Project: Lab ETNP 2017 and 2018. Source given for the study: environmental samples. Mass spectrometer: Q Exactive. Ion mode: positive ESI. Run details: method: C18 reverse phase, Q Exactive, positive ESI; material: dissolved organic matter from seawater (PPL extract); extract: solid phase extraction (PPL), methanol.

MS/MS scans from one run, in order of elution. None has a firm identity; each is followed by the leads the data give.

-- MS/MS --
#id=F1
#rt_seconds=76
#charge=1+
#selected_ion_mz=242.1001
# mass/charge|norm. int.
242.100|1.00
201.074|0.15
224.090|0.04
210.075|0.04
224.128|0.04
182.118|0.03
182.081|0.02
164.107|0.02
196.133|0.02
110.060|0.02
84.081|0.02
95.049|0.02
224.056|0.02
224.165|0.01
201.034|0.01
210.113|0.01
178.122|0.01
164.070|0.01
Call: Ion formula probably C9H17NNaO5+. Confidence 0.76.
Peaks: m/z 84.081 C5H10N+; m/z 95.049 C6H7O+; m/z 110.060 C6H8NO+; m/z 164.070 C9H10NO2+; m/z 182.081 C9H12NO3+; m/z 201.074 C7H14NaO5+; m/z 210.075 C8H13NNaO4+; m/z 224.090 C9H15NNaO4+; m/z 242.100 C9H17NNaO5+ (precursor)

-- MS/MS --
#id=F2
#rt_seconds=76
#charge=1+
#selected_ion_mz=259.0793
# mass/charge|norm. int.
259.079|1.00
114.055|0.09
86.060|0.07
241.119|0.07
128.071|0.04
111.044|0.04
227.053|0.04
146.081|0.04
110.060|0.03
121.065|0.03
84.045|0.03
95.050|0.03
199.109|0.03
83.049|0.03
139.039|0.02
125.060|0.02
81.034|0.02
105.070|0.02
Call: Mass differences fit CH4O to 227.053. Fragments with one fitting formula: 128.071 C6H10NO2+, 121.065 C8H9O+, 114.055 C5H8NO2+, 111.044 C6H7O2+, 110.060 C6H8NO+, 105.070 C8H9+, 95.050 C6H7O+, 86.060 C4H8NO+, 84.045 C4H6NO+, 83.049 C5H7O+, 81.034 C5H5O+. No formula scored well. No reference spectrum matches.

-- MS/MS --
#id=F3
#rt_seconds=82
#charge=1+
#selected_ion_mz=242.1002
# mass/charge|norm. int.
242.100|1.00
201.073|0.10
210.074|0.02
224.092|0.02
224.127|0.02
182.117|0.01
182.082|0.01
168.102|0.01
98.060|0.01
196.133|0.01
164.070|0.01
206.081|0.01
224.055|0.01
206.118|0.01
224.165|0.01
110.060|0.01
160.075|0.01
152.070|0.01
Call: Ion formula probably C9H17NNaO5+. Confidence 0.76.
Peaks: m/z 98.060 C5H8NO+; m/z 110.060 C6H8NO+; m/z 152.070 C8H10NO2+; m/z 164.070 C9H10NO2+; m/z 168.102 C9H14NO2+; m/z 182.082 C9H12NO3+; m/z 201.073 C7H14NaO5+; m/z 210.074 C8H13NNaO4+; m/z 242.100 C9H17NNaO5+ (precursor)

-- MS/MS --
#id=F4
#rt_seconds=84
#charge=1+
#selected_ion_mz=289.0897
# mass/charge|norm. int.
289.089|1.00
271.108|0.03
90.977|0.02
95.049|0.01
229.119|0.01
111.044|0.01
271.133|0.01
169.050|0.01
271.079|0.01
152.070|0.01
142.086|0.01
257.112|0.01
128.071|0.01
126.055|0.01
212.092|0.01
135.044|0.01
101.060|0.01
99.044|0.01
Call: Mass differences fit H2O to 271.079. Fragments with one fitting formula: 152.070 C8H10NO2+, 142.086 C7H12NO2+, 128.071 C6H10NO2+, 126.055 C6H8NO2+, 111.044 C6H7O2+, 101.060 C5H9O2+, 99.044 C5H7O2+, 95.049 C6H7O+. No formula scored well. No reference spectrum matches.

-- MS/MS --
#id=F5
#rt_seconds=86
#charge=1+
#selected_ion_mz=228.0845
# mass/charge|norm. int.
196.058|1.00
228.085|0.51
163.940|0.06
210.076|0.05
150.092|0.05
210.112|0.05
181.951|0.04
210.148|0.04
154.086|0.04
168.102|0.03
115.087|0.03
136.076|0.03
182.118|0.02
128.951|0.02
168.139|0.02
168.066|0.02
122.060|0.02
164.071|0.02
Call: C8H15NNaO5+; most likely C8H15NO5 as [M+Na]+. No structure assigned. Confidence 0.79.
Peaks: m/z 196.058 C7H11NNaO4+; m/z 228.085 C8H15NNaO5+ (precursor)

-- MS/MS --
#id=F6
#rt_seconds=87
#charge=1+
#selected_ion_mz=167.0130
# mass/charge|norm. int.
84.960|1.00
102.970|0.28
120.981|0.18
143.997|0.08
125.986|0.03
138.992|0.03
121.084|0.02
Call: Reads as inorganic or metal-containing ion. Confidence 0.80.

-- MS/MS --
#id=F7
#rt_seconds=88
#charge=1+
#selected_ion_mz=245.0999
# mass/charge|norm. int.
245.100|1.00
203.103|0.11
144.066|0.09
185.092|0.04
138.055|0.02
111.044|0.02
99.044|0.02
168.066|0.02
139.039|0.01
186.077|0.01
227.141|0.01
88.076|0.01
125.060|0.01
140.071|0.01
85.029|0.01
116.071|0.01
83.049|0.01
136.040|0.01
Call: Ion formula probably C9H18NaO6+.

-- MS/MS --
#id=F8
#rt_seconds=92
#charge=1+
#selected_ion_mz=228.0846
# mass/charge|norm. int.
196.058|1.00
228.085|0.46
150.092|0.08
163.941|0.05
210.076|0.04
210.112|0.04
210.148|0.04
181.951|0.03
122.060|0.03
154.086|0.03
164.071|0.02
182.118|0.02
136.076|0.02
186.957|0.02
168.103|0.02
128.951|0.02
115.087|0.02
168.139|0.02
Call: C8H15NNaO5+; most likely C8H15NO5 as [M+Na]+. No structure assigned. Confidence 0.79.
Peaks: m/z 196.058 C7H11NNaO4+; m/z 228.085 C8H15NNaO5+ (precursor)

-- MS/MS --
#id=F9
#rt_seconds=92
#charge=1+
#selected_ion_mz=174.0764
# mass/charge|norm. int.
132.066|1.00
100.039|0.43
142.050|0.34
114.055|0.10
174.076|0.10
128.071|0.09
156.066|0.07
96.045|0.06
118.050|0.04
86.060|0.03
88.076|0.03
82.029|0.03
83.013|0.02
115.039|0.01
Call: C7H12NO4+; most likely C7H11NO4 as [M+H]+. No structure assigned. Confidence 0.90.
Peaks: m/z 96.045 C5H6NO+; m/z 100.039 C4H6NO2+; m/z 114.055 C5H8NO2+; m/z 128.071 C6H10NO2+; m/z 132.066 C5H10NO3+; m/z 142.050 C6H8NO3+; m/z 156.066 C7H10NO3+; m/z 174.076 C7H12NO4+ (precursor)

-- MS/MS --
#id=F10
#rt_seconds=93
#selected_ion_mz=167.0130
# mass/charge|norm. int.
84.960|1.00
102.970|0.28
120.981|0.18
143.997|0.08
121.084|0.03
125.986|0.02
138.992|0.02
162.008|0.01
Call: Reads as inorganic or metal-containing ion. Confidence 0.80.

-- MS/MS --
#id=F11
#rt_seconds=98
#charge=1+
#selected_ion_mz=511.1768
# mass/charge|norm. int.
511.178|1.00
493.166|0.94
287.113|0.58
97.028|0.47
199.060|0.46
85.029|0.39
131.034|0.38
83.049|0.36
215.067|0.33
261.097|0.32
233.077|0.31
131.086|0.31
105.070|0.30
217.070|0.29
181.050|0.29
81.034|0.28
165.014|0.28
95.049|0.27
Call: Mass differences fit H2O to 493.166. Tentative formulas, best first: C19H31N2O14+ (100% of fragment height). If C19H31N2O14+: fragments: 493.166 C19H29N2O13+, 287.113 C13H19O7+, 261.097 C11H17O7+, 233.077 C8H13N2O6+, 217.070 C9H13O6+, 215.067 C8H11N2O5+, 199.060 C9H11O5+, 181.050 C9H9O4+, 165.014 C3H5N2O6+, 131.086 C10H11+, 131.034 C5H7O4+, 105.070 C8H9+, 97.028 C5H5O2+, 95.049 C6H7O+, 85.029 C4H5O2+, 83.049 C5H7O+, 81.034 C5H5O+. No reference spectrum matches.

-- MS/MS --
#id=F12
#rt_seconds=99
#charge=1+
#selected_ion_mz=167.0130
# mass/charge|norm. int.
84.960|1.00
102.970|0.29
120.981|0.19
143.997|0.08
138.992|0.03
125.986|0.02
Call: Reads as inorganic or metal-containing ion. Confidence 0.80.

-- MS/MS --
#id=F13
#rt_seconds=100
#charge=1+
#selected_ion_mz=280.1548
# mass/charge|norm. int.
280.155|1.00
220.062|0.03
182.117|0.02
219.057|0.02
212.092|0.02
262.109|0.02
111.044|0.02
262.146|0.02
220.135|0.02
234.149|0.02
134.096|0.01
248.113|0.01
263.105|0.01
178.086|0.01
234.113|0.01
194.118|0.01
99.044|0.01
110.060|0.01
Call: Ion formula probably C15H22NO4+. Confidence 0.84.
Peaks: m/z 99.044 C5H7O2+; m/z 110.060 C6H8NO+; m/z 111.044 C6H7O2+; m/z 134.096 C9H12N+; m/z 178.086 C10H12NO2+; m/z 182.117 C10H16NO2+; m/z 194.118 C11H16NO2+; m/z 212.092 C10H14NO4+; m/z 234.113 C13H16NO3+; m/z 234.149 C14H20NO2+; m/z 280.155 C15H22NO4+ (precursor)

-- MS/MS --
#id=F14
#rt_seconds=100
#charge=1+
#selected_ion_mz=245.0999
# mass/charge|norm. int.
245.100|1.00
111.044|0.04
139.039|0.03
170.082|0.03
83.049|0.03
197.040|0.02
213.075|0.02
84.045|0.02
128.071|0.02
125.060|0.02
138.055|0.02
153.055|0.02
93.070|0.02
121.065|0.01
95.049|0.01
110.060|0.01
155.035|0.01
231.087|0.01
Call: C9H18NaO6+; most likely C9H18O6 as [M+Na]+. No structure assigned. This scan alone may not settle the call. Confidence 0.80.
Peaks: m/z 83.049 C5H7O+; m/z 93.070 C7H9+; m/z 95.049 C6H7O+; m/z 111.044 C6H7O2+; m/z 121.065 C8H9O+; m/z 125.060 C7H9O2+; m/z 139.039 C7H7O3+; m/z 153.055 C8H9O3+; m/z 245.100 C9H18NaO6+ (precursor)

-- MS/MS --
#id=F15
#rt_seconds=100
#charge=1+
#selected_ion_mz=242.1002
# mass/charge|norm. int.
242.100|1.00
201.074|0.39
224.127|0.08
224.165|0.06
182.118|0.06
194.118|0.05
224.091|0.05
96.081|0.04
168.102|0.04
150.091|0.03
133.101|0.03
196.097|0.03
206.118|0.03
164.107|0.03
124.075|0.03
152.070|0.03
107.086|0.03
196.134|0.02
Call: Ion formula probably C9H17NNaO5+. This scan alone may not settle the call. Confidence 0.75.
Peaks: m/z 96.081 C6H10N+; m/z 107.086 C8H11+; m/z 124.075 C7H10NO+; m/z 150.091 C9H12NO+; m/z 152.070 C8H10NO2+; m/z 168.102 C9H14NO2+; m/z 201.074 C7H14NaO5+; m/z 242.100 C9H17NNaO5+ (precursor)

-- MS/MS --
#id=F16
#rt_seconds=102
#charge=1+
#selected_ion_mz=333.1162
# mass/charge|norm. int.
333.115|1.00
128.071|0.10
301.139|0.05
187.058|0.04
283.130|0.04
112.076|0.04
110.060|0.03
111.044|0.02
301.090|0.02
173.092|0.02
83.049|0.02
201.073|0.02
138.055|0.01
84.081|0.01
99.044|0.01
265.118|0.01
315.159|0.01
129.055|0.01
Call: Mass differences fit CH4O to 301.090, C5H8O4 to 201.073, C6H10O4 to 187.058. Fragments with one fitting formula: 173.092 C7H13N2O3+, 138.055 C7H8NO2+, 129.055 C6H9O3+, 128.071 C6H10NO2+, 112.076 C6H10NO+, 111.044 C6H7O2+, 110.060 C6H8NO+, 99.044 C5H7O2+, 84.081 C5H10N+, 83.049 C5H7O+. No formula scored well. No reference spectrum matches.

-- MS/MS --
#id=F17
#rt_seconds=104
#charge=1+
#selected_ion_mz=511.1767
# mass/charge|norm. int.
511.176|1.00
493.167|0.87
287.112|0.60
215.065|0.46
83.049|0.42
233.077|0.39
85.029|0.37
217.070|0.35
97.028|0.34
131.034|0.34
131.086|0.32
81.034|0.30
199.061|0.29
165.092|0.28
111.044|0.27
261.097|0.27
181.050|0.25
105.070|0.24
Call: Mass differences fit H2O to 493.167. Fragments with one fitting formula: 165.092 C10H13O2+, 131.086 C10H11+, 131.034 C5H7O4+, 111.044 C6H7O2+, 105.070 C8H9+, 97.028 C5H5O2+, 85.029 C4H5O2+, 83.049 C5H7O+, 81.034 C5H5O+. No formula scored well. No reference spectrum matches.

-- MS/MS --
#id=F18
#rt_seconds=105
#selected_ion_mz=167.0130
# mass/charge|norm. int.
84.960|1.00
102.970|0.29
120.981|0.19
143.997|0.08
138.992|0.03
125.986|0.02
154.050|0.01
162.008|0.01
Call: Reads as inorganic or metal-containing ion. Confidence 0.80.

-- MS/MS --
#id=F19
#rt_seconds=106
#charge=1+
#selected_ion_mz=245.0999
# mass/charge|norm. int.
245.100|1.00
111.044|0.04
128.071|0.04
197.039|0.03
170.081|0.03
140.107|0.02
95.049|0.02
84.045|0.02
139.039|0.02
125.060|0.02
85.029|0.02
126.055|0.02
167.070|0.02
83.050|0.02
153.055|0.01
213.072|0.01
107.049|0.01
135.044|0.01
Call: Fragments with one fitting formula: 170.081 C8H12NO3+, 140.107 C8H14NO+, 128.071 C6H10NO2+, 126.055 C6H8NO2+, 111.044 C6H7O2+, 107.049 C7H7O+, 95.049 C6H7O+, 84.045 C4H6NO+, 83.050 C5H7O+. No formula scored well. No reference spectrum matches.

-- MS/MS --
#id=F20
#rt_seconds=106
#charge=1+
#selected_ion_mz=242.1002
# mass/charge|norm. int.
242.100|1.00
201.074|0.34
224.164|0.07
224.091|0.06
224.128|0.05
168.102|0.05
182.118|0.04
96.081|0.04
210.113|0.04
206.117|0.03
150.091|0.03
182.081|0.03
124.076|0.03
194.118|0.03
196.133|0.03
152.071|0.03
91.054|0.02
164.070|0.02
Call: Ion formula probably C9H17NNaO5+. This scan alone may not settle the call. Confidence 0.75.
Peaks: m/z 91.054 C7H7+; m/z 96.081 C6H10N+; m/z 124.076 C7H10NO+; m/z 150.091 C9H12NO+; m/z 152.071 C8H10NO2+; m/z 168.102 C9H14NO2+; m/z 182.081 C9H12NO3+; m/z 201.074 C7H14NaO5+; m/z 242.100 C9H17NNaO5+ (precursor)

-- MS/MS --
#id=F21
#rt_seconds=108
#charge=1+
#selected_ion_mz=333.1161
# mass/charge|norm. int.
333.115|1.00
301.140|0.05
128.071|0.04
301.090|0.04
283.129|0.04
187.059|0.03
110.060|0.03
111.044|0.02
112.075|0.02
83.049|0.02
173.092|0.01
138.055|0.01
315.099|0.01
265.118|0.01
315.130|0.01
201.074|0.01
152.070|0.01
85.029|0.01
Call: Mass differences fit CH4O to 301.090, C5H8O4 to 201.074, C6H10O4 to 187.059. Fragments with one fitting formula: 173.092 C7H13N2O3+, 152.070 C8H10NO2+, 138.055 C7H8NO2+, 128.071 C6H10NO2+, 111.044 C6H7O2+, 110.060 C6H8NO+, 85.029 C4H5O2+, 83.049 C5H7O+. No formula scored well. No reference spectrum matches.

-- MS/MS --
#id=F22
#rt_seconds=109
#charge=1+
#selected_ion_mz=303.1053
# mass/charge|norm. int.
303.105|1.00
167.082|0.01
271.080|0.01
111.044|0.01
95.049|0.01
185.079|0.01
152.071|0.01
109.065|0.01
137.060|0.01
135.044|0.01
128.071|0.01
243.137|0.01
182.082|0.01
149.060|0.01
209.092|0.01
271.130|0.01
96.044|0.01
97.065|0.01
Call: C11H20NaO8+; most likely C11H20O8 as [M+Na]+. No structure assigned. This scan alone may not settle the call. Confidence 0.84.
Peaks: m/z 95.049 C6H7O+; m/z 97.065 C6H9O+; m/z 109.065 C7H9O+; m/z 111.044 C6H7O2+; m/z 135.044 C8H7O2+; m/z 137.060 C8H9O2+; m/z 149.060 C9H9O2+; m/z 185.079 C7H14NaO4+; m/z 271.080 C10H16NaO7+; m/z 303.105 C11H20NaO8+ (precursor)

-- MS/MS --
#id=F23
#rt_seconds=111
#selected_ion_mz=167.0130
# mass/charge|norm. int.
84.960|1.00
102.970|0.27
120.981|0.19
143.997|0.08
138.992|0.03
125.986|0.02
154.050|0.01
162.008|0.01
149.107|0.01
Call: Reads as inorganic or metal-containing ion. Confidence 0.80.

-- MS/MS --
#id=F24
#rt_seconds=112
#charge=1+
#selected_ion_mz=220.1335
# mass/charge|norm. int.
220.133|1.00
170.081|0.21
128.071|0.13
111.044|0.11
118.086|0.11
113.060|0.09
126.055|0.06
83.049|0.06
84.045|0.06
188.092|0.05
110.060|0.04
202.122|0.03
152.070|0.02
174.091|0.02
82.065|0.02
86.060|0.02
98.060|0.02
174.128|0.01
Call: C13H18NO2+; most likely C13H17NO2 as [M+H]+. No structure assigned. Confidence 0.77.
Peaks: m/z 82.065 C5H8N+; m/z 83.049 C5H7O+; m/z 84.045 C4H6NO+; m/z 86.060 C4H8NO+; m/z 98.060 C5H8NO+; m/z 110.060 C6H8NO+; m/z 111.044 C6H7O2+; m/z 113.060 C6H9O2+; m/z 118.086 C5H12NO2+; m/z 126.055 C6H8NO2+; m/z 128.071 C6H10NO2+; m/z 152.070 C8H10NO2+; m/z 174.091 C11H12NO+; m/z 174.128 C12H16N+; m/z 202.122 C13H16NO+; m/z 220.133 C13H18NO2+ (precursor)

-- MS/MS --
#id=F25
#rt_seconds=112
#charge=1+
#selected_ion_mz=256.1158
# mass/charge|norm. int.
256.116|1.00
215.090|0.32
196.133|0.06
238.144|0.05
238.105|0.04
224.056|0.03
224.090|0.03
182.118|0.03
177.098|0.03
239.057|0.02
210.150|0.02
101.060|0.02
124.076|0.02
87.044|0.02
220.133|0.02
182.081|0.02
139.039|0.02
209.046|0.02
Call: Mass differences fit H2O to 238.105, CH4O to 224.090. Fragments with one fitting formula: 124.076 C7H10NO+, 101.060 C5H9O2+, 87.044 C4H7O2+. Tentative formulas, best first: C10H19NNaO5+ (57% of fragment height). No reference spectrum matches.
